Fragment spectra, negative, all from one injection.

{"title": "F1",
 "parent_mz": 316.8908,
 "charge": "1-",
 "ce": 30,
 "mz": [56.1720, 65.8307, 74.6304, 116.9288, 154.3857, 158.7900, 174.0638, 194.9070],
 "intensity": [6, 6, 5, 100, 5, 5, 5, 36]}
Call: Reads as inorganic or metal-containing ion. This scan alone may not settle the call. RT = 5.6 min

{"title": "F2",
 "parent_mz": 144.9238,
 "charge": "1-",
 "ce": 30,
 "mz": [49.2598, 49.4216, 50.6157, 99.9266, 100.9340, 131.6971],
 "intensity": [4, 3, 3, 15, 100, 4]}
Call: Reads as inorganic or metal-containing ion. This scan alone may not settle the call. RT = 5.6 min

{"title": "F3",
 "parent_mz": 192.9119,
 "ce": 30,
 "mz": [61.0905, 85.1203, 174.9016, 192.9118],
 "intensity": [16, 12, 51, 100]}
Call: Reads as inorganic or metal-containing ion. This scan alone may not settle the call. The spectrum may be mixed. RT = 5.4 min

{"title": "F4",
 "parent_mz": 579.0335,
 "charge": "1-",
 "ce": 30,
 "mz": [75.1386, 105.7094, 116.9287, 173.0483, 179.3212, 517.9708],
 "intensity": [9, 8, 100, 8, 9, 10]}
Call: Reads as inorganic or metal-containing ion. This scan alone may not settle the call. RT = 5.4 min

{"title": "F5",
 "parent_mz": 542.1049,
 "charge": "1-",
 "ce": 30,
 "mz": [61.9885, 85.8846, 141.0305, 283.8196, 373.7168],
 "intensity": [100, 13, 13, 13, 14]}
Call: Ranked ion formulas (unconfirmed): C17H25N3O15P- 0.11. RT = 5.5 min

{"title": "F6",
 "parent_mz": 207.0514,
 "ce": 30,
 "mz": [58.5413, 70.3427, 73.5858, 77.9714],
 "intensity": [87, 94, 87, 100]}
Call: The ion is C7H11O7-. This scan alone may not settle the call. Much of the strong signal is not assigned to this ion. RT = 5.5 min

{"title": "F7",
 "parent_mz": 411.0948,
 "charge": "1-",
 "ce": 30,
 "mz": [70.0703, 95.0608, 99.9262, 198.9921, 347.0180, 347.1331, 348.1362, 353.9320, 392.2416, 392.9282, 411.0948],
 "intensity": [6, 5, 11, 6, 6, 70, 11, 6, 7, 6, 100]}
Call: No confident match or formula. RT = 5.5 min

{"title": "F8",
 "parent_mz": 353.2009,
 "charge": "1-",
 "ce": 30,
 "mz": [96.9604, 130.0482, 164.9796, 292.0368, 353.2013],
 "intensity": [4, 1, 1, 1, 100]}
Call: C16H33O6S-; most likely C16H34O6S as [M-H]-. No structure assigned. RT = 5.7 min.
Annotated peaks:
  96.9604 HO4S-
  353.2013 precursor

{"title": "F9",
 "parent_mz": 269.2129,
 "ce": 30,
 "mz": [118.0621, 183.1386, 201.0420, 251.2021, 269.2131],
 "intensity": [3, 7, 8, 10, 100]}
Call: C16H29O3-; most likely C16H30O3 as [M-H]-. No structure assigned. RT = 5.6 min.
Annotated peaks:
  183.1386 C11H19O2-
  251.2021 C16H27O2-
  269.2131 precursor

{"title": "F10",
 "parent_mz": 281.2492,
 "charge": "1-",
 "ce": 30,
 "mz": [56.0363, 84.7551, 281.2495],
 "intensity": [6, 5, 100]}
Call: The ion is C18H33O2-. This scan alone may not settle the call. RT = 5.5 min

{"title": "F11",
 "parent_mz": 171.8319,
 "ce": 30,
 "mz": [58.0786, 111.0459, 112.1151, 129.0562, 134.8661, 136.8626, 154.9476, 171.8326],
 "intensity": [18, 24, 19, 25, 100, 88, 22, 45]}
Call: Reads as inorganic or metal-containing ion. RT = 5.5 min

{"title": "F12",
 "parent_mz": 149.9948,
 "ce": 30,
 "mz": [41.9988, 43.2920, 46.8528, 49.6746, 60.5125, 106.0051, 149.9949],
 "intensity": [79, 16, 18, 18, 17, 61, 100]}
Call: C5N3O3-; most likely C5HN3O3 as [M-H]-. No structure assigned. RT = 5.5 min

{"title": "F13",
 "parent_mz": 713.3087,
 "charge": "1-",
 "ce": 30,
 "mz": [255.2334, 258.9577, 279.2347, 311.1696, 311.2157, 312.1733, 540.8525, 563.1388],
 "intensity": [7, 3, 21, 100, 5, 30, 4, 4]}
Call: Ranked ion formulas (unconfirmed): C31H55O14P2- 0.46. RT = 5.5 min

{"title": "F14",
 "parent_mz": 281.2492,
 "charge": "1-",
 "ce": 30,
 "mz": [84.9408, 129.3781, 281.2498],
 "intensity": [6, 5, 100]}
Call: The ion is C18H33O2-. This scan alone may not settle the call. RT = 5.4 min

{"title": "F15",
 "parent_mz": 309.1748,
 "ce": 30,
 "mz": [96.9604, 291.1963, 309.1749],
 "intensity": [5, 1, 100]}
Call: Likely C12-ae1s (tentative), CCCCCCCCCCCCOCCOS(=O)(=O)O or a close isomer (C14H30O5S, [M-H]-). Class: Organic sulfuric acids and derivatives. This scan alone may not settle the call. RT = 5.6 min.
Annotated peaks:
  96.9604 HO4S-
  309.1749 precursor
Possible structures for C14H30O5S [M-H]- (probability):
  0.76 C12-ae1s (tentative), CCCCCCCCCCCCOCCOS(=O)(=O)O
  0.24 something else

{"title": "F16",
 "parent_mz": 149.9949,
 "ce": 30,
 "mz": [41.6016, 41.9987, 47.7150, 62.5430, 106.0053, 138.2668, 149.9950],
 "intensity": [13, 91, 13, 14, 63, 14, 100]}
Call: C5N3O3-; most likely C5HN3O3 as [M-H]-. No structure assigned. RT = 5.6 min

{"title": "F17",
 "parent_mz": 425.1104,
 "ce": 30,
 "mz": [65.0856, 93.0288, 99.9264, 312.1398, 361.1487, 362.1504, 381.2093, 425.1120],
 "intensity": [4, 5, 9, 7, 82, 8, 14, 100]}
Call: Ranked ion formulas (unconfirmed): C23H22ClN2O2S- 0.49. RT = 5.7 min

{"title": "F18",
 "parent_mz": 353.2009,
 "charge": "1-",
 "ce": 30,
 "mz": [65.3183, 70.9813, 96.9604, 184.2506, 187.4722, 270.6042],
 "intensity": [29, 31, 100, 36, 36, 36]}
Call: Best ion formula, uncertain: C16H33O6S-. This scan alone may not settle the call. Much of the strong signal is not assigned to this ion. RT = 5.7 min

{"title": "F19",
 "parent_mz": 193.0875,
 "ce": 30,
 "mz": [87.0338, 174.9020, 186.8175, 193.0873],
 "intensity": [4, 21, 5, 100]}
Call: Best ion formula, uncertain: C11H13O3-. RT = 5.4 min

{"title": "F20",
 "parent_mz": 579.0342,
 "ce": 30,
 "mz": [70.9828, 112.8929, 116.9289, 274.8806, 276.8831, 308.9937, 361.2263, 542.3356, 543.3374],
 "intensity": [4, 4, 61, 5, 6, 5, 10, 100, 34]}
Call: Reads as inorganic or metal-containing ion. This scan alone may not settle the call. The spectrum may be mixed. RT = 5.7 min

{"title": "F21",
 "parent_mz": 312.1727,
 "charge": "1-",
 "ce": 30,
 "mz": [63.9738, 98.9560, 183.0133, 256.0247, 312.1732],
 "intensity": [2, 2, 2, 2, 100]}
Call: Best ion formula, uncertain: C16H27NO3P-. May be an in-source fragment. RT = 5.6 min

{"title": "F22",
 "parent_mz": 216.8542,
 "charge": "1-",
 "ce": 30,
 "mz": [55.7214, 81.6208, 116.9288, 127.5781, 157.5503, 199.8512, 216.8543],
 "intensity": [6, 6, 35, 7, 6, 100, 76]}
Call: Reads as inorganic or metal-containing ion. RT = 5.6 min

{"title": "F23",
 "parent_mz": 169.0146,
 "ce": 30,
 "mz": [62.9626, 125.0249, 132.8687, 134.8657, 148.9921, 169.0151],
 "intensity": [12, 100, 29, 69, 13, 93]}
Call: Tentatively Gallic acid, O=C(O)c1cc(O)c(O)c(O)c1 (C7H6O5, [M-H]-). RT = 5.5 min

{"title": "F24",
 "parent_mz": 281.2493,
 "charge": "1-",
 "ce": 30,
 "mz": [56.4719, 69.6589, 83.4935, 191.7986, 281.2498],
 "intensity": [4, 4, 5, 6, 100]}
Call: Best ion formula, uncertain: C18H33O2-. This scan alone may not settle the call. RT = 5.7 min

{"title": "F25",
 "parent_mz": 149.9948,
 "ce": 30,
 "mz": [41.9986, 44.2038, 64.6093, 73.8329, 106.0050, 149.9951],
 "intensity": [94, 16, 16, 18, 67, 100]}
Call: C5N3O3-; most likely C5HN3O3 as [M-H]-. No structure assigned. RT = 5.5 min

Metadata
Instrument: Thermo Orbitrap Exploris 120
Group: thermophile
Method: negative ion mode
Strain: isolate GR1
Treatment: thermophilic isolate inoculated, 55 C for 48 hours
Material: sterilized milk culture
Sample: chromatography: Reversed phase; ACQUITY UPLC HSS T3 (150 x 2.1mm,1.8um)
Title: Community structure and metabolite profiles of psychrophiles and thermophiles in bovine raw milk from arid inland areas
